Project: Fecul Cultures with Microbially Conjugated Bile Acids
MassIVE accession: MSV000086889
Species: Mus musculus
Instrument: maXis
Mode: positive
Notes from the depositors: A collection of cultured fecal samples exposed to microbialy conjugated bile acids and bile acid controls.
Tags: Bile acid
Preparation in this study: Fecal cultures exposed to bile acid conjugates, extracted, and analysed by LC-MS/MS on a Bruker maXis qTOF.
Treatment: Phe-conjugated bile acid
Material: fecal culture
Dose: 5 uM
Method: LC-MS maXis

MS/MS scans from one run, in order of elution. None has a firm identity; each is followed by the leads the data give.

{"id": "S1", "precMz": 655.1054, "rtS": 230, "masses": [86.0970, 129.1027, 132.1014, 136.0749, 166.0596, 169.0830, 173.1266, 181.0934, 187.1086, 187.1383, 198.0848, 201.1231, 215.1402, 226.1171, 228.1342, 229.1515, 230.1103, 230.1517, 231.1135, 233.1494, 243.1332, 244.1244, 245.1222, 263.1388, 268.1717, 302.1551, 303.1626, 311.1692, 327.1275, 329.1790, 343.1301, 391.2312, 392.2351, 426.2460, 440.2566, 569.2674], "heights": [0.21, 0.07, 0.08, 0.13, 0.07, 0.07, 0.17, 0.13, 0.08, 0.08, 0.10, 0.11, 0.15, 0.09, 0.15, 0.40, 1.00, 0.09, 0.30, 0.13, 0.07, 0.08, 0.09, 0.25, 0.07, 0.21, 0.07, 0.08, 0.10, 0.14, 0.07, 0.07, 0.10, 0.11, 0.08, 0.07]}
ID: Fragments with one fitting formula: 136.0749 C8H10NO+, 132.1014 C6H14NO2+. No confident formula. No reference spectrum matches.

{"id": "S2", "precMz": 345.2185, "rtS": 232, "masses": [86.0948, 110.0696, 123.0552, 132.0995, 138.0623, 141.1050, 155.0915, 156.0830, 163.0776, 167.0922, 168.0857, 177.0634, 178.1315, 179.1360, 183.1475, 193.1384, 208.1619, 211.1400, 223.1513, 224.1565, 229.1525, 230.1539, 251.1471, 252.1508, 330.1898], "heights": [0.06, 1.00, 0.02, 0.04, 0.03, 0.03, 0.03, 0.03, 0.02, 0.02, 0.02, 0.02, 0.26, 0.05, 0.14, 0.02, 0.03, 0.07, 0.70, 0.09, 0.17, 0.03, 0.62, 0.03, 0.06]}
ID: Likely magnesium adduct ion: MgC13H34N2O5Na+. Confidence 0.51.

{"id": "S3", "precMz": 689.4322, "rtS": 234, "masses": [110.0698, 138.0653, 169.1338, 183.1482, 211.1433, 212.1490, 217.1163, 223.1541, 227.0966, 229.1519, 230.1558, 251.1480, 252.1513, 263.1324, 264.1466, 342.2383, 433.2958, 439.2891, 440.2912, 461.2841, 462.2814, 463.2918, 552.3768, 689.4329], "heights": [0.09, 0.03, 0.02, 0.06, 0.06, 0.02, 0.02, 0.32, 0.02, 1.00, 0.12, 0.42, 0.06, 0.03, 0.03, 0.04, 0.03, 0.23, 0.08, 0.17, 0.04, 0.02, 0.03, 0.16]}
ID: Tentatively CC(C)CC(NC(=O)C1CCCN1C(=O)C(CC(C)C)NC(=O)C1CCCN1C(=O)C(CC(C)C)NC(=O)C(N)Cc1cnc[nH]1)C(=O)O or a related isomer (C34H56N8O7, [M+H]+). Confidence 0.51.
Peak formulas, by exact mass: 689.4329 C34H57N8O7+ (precursor); 229.1519 C11H21N2O3+; 223.1541 C11H19N4O+; 211.1433 C11H19N2O2+; 183.1482 C10H19N2O+; 110.0698 C5H8N3+
Candidates for C34H56N8O7 [M+H]+, with the chance of each: CC(C)CC(NC(=O)C1CCCN1C(=O)C(CC(C)C)NC(=O)C1CCCN1C(=O)C(CC(C)C)NC(=O)C(N)Cc1cnc[nH]1)C(=O)O (0.31); CC(C)CC(N)C(=O)NC(Cc1cnc[nH]1)C(=O)NC(CC(C)C)C(=O)N1CCCC1C(=O)NC(CC(C)C)C(=O)N1CCCC1C(=O)O (0.04); none of these (0.65)

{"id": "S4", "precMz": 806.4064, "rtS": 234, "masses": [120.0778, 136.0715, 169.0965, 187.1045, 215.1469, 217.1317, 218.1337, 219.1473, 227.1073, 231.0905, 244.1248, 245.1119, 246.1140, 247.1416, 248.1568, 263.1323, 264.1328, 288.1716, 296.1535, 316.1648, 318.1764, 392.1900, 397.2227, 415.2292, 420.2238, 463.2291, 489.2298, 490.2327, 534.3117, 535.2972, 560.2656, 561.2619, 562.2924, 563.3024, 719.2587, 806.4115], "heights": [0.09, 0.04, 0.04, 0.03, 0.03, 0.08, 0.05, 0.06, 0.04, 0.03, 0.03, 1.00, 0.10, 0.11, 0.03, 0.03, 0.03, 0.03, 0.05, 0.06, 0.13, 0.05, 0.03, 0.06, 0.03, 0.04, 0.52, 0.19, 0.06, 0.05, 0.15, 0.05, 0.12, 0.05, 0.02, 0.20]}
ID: Tentatively CC(NC(=O)C(NC(=O)C(N)Cc1ccccc1)C(C)C)C(=O)N1CCCC1C(=O)NC(Cc1ccccc1)C(=O)N1CCCC1C(=O)NC(CCC(=O)O)C(=O)O or a related isomer (C41H55N7O10, [M+H]+). Class: Carboxylic acids and derivatives. Confidence 0.58.
Peak formulas, by exact mass: 560.2656 C27H38N5O8+; 489.2298 C24H33N4O7+; 296.1535 C9H22N5O6+; 247.1416 C14H19N2O2+; 219.1473 C13H19N2O+; 217.1317 C13H17N2O+
Candidates for C41H55N7O10 [M+H]+, with the chance of each: CC(NC(=O)C(NC(=O)C(N)Cc1ccccc1)C(C)C)C(=O)N1CCCC1C(=O)NC(Cc1ccccc1)C(=O)N1CCCC1C(=O)NC(CCC(=O)O)C(=O)O (0.58); none of these (0.42)

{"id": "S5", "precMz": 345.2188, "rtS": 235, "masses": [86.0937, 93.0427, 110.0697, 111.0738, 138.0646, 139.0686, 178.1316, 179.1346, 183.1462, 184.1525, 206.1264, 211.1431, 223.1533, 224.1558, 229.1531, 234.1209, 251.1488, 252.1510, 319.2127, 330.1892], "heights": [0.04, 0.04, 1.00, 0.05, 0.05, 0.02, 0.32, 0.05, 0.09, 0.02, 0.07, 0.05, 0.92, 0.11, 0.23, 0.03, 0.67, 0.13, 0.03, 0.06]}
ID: Likely magnesium adduct ion: MgC13H34N2O5Na+. Confidence 0.51.

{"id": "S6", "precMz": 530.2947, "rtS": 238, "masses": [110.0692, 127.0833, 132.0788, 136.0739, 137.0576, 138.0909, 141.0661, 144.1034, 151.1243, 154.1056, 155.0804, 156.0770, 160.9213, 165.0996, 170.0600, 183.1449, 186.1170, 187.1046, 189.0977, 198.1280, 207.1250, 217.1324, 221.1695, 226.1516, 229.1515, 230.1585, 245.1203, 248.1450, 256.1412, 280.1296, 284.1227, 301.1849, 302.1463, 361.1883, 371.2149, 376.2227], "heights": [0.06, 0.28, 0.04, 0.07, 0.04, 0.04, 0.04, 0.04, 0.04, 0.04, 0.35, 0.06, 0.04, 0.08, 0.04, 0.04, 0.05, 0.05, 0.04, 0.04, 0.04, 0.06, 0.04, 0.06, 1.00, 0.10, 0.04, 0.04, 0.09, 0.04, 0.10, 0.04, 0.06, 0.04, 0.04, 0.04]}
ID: Tentative composition C27H40N5O6+. Confidence 0.54.
Peak formulas, by exact mass: 371.2149 C18H31N2O6+; 302.1463 C16H20N3O3+; 256.1412 C15H18N3O+; 230.1585 C9H20N5O2+; 217.1324 C13H17N2O+; 155.0804 C7H11N2O2+; 136.0739 C8H10NO+
Candidates for C27H39N5O6 [M+H]+, with the chance of each: CCC(C)C(NC(=O)C1CCCN1C(=O)C(Cc1ccccc1)NC(=O)C1CCCN1C(=O)CN)C(=O)O (0.12); CC=C(NC(=O)C(C)N)C(=O)NC(Cc1ccccc1)C(=O)N1CCCC1C(=O)NC(CC(C)C)C(=O)O (in silico) (0.05); CC(C)CC(NC(=O)C1CCCN1C(=O)C(Cc1ccccc1)NC(=O)C1CCCN1C(=O)CN)C(=O)O (0.03); none of these (0.80)

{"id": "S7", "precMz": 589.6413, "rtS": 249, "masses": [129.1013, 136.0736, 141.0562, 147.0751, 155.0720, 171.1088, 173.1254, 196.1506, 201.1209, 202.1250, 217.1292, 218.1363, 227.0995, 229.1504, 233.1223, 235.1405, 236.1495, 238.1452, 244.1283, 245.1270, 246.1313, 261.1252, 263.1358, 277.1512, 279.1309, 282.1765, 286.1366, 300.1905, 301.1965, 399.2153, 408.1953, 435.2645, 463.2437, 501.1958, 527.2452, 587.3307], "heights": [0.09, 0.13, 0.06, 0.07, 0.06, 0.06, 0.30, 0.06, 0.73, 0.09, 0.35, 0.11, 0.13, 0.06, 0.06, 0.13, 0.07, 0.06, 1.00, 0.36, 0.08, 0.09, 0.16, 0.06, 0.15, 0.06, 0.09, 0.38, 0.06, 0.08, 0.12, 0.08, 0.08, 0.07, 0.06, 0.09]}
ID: Fragments with one fitting formula: 147.0751 C5H11N2O3+, 129.1013 C6H13N2O+. No confident formula. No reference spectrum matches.

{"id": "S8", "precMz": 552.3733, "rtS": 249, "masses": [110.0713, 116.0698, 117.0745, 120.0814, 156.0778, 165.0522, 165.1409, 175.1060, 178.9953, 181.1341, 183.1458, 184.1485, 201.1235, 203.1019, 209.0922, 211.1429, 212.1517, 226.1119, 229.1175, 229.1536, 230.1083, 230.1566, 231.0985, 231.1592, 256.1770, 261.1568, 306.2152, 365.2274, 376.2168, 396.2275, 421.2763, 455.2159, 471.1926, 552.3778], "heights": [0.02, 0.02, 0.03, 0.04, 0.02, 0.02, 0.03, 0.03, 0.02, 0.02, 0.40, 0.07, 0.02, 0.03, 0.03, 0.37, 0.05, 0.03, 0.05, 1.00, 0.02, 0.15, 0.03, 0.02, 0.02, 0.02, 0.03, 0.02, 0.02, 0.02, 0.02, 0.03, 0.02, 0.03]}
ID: Tentative composition C28H50N5O6+. Confidence 0.81.
Peak formulas, by exact mass: 229.1536 C11H21N2O3+; 211.1429 C11H19N2O2+

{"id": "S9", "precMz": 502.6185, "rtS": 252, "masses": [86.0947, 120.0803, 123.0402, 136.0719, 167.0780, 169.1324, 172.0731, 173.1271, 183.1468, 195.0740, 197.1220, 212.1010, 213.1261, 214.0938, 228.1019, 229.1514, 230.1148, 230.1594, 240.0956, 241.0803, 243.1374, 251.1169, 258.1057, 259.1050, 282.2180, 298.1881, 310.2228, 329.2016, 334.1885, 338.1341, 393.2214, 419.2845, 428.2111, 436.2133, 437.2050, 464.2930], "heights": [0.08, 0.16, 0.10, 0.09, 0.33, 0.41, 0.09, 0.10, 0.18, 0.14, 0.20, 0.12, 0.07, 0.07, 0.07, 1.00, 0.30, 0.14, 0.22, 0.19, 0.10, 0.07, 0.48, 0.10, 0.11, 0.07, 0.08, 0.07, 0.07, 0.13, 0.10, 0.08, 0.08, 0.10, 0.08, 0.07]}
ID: Fragments with one fitting formula: 169.1324 C9H17N2O+, 120.0803 C8H10N+. Commonly read as 120.0803 (phenylalanine immonium), though other structures fit. No confident formula. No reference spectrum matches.

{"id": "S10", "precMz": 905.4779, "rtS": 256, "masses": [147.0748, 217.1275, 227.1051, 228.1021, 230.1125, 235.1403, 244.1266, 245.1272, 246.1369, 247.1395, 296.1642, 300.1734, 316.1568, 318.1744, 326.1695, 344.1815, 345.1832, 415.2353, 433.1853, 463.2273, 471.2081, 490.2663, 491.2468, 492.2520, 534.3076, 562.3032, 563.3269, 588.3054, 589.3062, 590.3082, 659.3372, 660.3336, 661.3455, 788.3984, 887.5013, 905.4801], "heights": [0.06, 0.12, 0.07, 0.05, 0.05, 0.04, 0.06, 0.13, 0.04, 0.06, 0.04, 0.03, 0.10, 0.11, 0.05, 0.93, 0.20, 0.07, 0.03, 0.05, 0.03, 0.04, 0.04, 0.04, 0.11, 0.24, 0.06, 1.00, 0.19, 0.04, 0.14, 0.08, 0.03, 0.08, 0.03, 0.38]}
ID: Tentatively CC(NC(=O)C(NC(=O)C(N)Cc1ccccc1)C(C)C)C(=O)N1CCCC1C(=O)NC(Cc1ccccc1)C(=O)N1CCCC1C(=O)NC(CCC(=O)O)C(=O)NC(C(=O)O)C(C)C or a related isomer (C46H64N8O11, [M+H]+). Class: Carboxylic acids and derivatives. Confidence 0.63.
Peak formulas, by exact mass: 318.1744 C12H24N5O5+; 316.1568 C11H26NO9+; 247.1395 C10H15N8+; 245.1272 C14H17N2O2+; 244.1266 C10H18N3O4+; 227.1051 C15H15O2+; 217.1275 C8H17N4O3+; 147.0748 C5H11N2O3+
Candidates for C46H64N8O11 [M+H]+, with the chance of each: CC(NC(=O)C(NC(=O)C(N)Cc1ccccc1)C(C)C)C(=O)N1CCCC1C(=O)NC(Cc1ccccc1)C(=O)N1CCCC1C(=O)NC(CCC(=O)O)C(=O)NC(C(=O)O)C(C)C (0.63); none of these (0.37)

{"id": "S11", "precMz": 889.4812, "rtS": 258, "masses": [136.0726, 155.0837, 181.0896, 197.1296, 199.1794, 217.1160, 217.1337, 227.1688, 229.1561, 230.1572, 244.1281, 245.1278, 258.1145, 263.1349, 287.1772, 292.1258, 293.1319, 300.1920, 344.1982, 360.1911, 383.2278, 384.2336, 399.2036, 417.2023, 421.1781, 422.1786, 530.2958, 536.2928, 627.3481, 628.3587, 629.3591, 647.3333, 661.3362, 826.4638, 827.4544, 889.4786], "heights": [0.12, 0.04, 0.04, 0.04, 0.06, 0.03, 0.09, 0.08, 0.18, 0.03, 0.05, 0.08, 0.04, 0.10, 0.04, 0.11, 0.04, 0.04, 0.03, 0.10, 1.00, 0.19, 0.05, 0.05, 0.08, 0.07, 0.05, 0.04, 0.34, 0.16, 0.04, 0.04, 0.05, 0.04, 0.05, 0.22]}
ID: Ion C46H65N8O10+, likely [M+H]+ of C46H64N8O10; structure open. Confidence 0.73.
Peak formulas, by exact mass: 889.4786 C46H65N8O10+ (precursor); 292.1258 C14H18N3O4+; 263.1349 C10H15N8O+; 229.1561 C16H21O+; 199.1794 C11H23N2O+; 155.0837 C12H11+
Candidates for C46H64N8O10 [M+H]+, with the chance of each: CCC(C)C(NC(=O)C1CCCN1C(=O)CNC(=O)C1CCCN1C(=O)C(Cc1ccccc1)NC(=O)C1CCCN1C(=O)C(Cc1ccc(O)cc1)NC(=O)C(N)C(C)C)C(=O)O (0.17); none of these (0.83)

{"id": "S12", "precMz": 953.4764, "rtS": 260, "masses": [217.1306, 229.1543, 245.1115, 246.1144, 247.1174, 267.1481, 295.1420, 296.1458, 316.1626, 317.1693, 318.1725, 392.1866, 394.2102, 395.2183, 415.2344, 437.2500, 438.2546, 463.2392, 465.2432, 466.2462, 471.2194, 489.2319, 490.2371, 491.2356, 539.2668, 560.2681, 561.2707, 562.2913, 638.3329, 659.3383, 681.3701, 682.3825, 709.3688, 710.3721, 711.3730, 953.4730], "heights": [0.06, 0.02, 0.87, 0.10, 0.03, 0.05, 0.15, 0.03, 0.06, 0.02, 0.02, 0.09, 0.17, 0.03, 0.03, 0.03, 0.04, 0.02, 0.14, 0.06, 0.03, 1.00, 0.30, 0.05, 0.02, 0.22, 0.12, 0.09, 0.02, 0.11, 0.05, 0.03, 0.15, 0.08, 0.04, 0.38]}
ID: Tentative composition C50H65N8O11+. Confidence 0.66.
Peak formulas, by exact mass: 953.4730 C50H65N8O11+ (precursor); 316.1626 C17H22N3O3+; 295.1420 C18H19N2O2+; 267.1481 C17H19N2O+
Candidates for C50H64N8O11 [M+H]+, with the chance of each: CC(NC(=O)C(NC(=O)C(Cc1ccccc1)NC(=O)C(N)Cc1ccccc1)C(C)C)C(=O)N1CCCC1C(=O)NC(Cc1ccccc1)C(=O)N1CCCC1C(=O)NC(CCC(=O)O)C(=O)O (in silico) (0.12); none of these (0.88)

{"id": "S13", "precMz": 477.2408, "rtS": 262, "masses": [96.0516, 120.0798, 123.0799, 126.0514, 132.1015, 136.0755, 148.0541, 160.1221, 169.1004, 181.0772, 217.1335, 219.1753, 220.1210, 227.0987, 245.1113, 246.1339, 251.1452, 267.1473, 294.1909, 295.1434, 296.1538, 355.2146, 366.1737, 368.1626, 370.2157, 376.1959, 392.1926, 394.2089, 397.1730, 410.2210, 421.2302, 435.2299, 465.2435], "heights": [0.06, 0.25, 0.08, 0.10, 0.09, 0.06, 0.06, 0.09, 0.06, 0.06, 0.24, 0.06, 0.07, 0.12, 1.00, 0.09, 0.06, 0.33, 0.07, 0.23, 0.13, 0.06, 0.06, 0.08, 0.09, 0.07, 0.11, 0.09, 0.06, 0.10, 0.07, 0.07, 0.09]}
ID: Fragments with one fitting formula: 169.1004 C13H13+, 132.1015 C6H14NO2+, 123.0799 C8H11O+, 120.0798 C8H10N+. Commonly read as 120.0798 (phenylalanine immonium), though other structures fit. No confident formula. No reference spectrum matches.

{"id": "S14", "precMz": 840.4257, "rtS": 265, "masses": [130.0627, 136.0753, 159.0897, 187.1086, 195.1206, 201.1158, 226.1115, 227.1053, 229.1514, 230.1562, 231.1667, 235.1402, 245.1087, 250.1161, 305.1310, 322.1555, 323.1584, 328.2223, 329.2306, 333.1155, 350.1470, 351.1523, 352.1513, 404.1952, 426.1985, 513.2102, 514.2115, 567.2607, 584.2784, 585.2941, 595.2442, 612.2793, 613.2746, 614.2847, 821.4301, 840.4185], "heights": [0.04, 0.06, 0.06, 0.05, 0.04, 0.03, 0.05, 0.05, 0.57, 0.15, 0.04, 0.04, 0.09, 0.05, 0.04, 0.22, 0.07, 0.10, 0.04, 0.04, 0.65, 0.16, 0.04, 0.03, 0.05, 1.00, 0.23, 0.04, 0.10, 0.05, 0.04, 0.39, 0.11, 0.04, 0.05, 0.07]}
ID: Fragments with one fitting formula: 159.0897 C10H11N2+, 136.0753 C8H10NO+. No confident formula. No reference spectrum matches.

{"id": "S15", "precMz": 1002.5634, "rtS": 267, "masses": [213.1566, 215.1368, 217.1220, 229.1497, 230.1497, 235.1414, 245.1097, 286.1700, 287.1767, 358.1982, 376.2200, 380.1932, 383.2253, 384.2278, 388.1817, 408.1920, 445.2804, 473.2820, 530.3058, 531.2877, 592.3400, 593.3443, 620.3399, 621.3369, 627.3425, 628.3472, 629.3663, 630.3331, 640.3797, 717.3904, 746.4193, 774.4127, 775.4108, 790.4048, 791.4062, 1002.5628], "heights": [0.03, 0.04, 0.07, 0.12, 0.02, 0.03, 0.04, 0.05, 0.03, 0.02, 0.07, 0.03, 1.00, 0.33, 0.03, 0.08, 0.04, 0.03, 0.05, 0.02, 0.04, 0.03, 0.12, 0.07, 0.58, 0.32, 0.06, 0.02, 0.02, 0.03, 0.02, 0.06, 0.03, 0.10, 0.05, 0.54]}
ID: Ion C52H76N9O11+, likely [M+H]+ of C52H75N9O11; structure open. Confidence 0.85.

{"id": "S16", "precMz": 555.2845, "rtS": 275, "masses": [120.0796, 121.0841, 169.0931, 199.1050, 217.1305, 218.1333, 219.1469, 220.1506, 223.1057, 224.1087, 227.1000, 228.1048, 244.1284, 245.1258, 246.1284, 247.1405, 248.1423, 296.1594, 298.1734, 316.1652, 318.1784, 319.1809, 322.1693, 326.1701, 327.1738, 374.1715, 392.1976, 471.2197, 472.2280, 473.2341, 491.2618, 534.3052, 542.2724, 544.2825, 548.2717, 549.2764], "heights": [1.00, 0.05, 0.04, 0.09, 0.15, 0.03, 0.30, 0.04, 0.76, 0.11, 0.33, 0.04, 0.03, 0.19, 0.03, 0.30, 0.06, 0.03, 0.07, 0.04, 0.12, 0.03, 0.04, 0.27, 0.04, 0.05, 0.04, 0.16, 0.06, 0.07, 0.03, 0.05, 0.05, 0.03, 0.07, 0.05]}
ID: Fragments with one fitting formula: 120.0796 C8H10N+. Commonly read as 120.0796 (phenylalanine immonium), though other structures fit. Formula candidates: C22H43N4O12+, score 0.12. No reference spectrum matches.
